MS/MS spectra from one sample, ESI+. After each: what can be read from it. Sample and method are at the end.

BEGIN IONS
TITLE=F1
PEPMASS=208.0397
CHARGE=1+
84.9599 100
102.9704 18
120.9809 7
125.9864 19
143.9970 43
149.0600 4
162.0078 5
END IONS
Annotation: Reads as calcium adduct ion (CaC7H10N3O2+). Confidence 0.80. It comes off at 48 s.

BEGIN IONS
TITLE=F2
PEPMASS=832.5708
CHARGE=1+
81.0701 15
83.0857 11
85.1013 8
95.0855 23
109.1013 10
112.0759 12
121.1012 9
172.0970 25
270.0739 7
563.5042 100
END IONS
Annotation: Best ion formula, uncertain: C44H83NO11P+. Confidence 0.57. It comes off at 1081 s.
Fragment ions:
- 563.5042 C36H67O4+
- 270.0739 C8H17NO7P+
- 172.0970 C8H14NO3+
- 121.1012 C9H13+
- 112.0759 C6H10NO+
- 109.1013 C8H13+
- 95.0855 C7H11+
- 85.1013 C6H13+
- 83.0857 C6H11+
- 81.0701 C6H9+

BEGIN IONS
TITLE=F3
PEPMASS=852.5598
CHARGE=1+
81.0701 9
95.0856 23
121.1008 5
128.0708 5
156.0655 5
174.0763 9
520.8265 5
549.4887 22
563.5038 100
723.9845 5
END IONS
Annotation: Formula: undetermined. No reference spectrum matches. It comes off at 1145 s.

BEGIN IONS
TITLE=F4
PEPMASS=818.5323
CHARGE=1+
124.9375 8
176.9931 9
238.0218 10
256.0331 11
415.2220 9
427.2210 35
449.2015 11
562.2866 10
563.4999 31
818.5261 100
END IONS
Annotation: Likely the lipid PC 36:5;O (C44H78NO9P, [M+Na]+). This ion alone may not settle the call. Confidence 0.84. It comes off at 1148 s.
Fragment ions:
- 818.5261 precursor
- 176.9931 C3H7NaO5P+

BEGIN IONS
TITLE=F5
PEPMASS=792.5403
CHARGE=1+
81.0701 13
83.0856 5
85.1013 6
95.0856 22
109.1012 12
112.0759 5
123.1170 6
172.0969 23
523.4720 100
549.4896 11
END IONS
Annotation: [M+H]+ of C41H78NO11P; a weak lead is CCCCCCCCCCCCCCCC(=O)OCC(COP(=O)(O)OCCNC(=O)CCC(=O)O)OC(=O)CCCCCCCCCCCCCCC or something close to it. Confidence 0.51. It comes off at 1156 s.
Fragment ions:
- 549.4896 C35H65O4+
- 523.4720 C33H63O4+
- 172.0969 C8H14NO3+
- 123.1170 C9H15+
- 112.0759 C6H10NO+
- 109.1012 C8H13+
- 95.0856 C7H11+
- 85.1013 C6H13+
- 83.0856 C6H11+
- 81.0701 C6H9+

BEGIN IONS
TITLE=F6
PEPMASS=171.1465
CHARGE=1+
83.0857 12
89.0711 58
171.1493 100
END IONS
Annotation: C9H19N2O+; most likely C9H18N2O as [M+H]+. No structure assigned. Confidence 0.86. It comes off at 1158 s.
Fragment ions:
- 171.1493 precursor
- 89.0711 C3H9N2O+
- 83.0857 C6H11+

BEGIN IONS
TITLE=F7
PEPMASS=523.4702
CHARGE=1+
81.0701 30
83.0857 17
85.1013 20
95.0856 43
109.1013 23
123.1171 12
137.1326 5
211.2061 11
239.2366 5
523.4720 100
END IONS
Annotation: Best ion formula, uncertain: C33H63O4+. Confidence 0.66. It comes off at 1159 s.
Fragment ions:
- 523.4720 precursor
- 239.2366 C16H31O+
- 211.2061 C14H27O+
- 137.1326 C10H17+
- 123.1171 C9H15+
- 109.1013 C8H13+
- 95.0856 C7H11+
- 85.1013 C6H13+
- 83.0857 C6H11+
- 81.0701 C6H9+

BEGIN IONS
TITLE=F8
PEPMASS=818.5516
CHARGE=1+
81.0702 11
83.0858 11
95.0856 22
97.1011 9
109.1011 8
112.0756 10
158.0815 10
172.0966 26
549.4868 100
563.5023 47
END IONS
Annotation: Formula: undetermined. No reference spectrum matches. It comes off at 1168 s.

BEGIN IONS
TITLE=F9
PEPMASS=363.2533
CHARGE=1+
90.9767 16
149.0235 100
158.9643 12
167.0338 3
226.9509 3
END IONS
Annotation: [M+H]+ of C22H34O4; a weak lead is Diheptyl phthalate, CCCCCCCOC(=O)c1ccccc1C(=O)OCCCCCCC or something close to it. Likely class: Benzene and substituted derivatives. Confidence 0.56. It comes off at 1170 s.
Chance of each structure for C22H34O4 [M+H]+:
- Diheptyl phthalate, CCCCCCCOC(=O)c1ccccc1C(=O)OCCCCCCC 56%
- Diisoheptyl phthalate, CC(C)CCCCOC(=O)c1ccccc1C(=O)OCCCCC(C)C 12%
- bis(2-ethylpentyl) benzene-1,2-dicarboxylate, CCCC(CC)COC(=O)c1ccccc1C(=O)OCC(CC)CCC 4%
- bis(2,4-dimethylpentan-3-yl) benzene-1,2-dicarboxylate, CC(C)C(OC(=O)c1ccccc1C(=O)OC(C(C)C)C(C)C)C(C)C 3%
- other 25%
Fragment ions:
- 149.0235 C8H5O3+

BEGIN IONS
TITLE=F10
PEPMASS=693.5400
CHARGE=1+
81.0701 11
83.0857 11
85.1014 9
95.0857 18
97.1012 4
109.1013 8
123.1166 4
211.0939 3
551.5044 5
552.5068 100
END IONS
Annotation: Best ion formula, uncertain: C38H74N2NaO7+. This ion alone may not settle the call. It comes off at 1196 s.

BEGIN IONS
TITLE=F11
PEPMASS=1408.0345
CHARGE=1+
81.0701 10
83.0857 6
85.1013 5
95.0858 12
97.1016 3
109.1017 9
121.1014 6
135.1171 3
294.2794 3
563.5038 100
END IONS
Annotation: Composition C76H149N2O16P2+; not identified further. This ion alone may not settle the call. Some main peaks are unassigned, so the spectrum may be mixed. It comes off at 1206 s.

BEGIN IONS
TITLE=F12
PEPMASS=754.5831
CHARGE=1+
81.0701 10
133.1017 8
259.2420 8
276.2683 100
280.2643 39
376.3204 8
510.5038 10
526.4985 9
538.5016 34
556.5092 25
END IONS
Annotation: C43H80NO9+; most likely C43H79NO9 as [M+H]+. No structure assigned. Confidence 0.89. It comes off at 1250 s.
Fragment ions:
- 556.5092 C37H66NO2+
- 526.4985 C36H64NO+
- 510.5038 C36H64N+
- 376.3204 C24H42NO2+
- 280.2643 C18H34NO+
- 276.2683 C19H34N+
- 259.2420 C19H31+
- 133.1017 C10H13+
- 81.0701 C6H9+

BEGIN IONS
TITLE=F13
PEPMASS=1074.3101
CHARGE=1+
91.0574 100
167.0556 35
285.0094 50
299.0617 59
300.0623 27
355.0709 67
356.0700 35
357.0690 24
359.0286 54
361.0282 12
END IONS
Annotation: Reads as siloxane background ion. Confidence 0.95. It comes off at 1330 s.

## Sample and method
Organism: Fusarium culmorum
MS platform: Q-Exactive
Preparation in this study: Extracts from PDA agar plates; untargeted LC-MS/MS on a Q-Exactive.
Sample metadata: treatment: monoculture; medium: PDA agar
Project: Fusarium - Serratia Interaction
